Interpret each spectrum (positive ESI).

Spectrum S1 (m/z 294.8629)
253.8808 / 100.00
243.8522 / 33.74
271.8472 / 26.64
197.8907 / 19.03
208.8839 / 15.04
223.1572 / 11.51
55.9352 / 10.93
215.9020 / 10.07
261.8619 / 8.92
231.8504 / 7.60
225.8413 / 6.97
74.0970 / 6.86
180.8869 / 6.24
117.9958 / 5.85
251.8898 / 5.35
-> Reads as inorganic or metal-containing ion. Estimated probability 0.80. RT = 0.4 min

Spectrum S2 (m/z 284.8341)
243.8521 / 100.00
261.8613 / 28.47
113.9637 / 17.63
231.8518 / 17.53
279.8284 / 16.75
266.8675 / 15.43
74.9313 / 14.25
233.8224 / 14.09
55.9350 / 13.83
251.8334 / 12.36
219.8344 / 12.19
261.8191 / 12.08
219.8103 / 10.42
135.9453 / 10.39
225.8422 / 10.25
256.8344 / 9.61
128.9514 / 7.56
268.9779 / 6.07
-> Reads as inorganic or metal-containing ion. Estimated probability 0.80. RT = 0.4 min

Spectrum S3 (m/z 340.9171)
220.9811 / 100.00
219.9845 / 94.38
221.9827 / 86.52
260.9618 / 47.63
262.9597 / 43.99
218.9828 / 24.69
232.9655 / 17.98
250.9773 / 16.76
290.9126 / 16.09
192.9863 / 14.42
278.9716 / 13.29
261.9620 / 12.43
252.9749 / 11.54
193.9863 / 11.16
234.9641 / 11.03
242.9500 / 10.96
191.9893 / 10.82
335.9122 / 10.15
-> Reads as inorganic or metal-containing ion. Estimated probability 0.80. RT = 0.5 min

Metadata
Source given for the study: environmental samples
Mass spectrometer: Q Exactive
Study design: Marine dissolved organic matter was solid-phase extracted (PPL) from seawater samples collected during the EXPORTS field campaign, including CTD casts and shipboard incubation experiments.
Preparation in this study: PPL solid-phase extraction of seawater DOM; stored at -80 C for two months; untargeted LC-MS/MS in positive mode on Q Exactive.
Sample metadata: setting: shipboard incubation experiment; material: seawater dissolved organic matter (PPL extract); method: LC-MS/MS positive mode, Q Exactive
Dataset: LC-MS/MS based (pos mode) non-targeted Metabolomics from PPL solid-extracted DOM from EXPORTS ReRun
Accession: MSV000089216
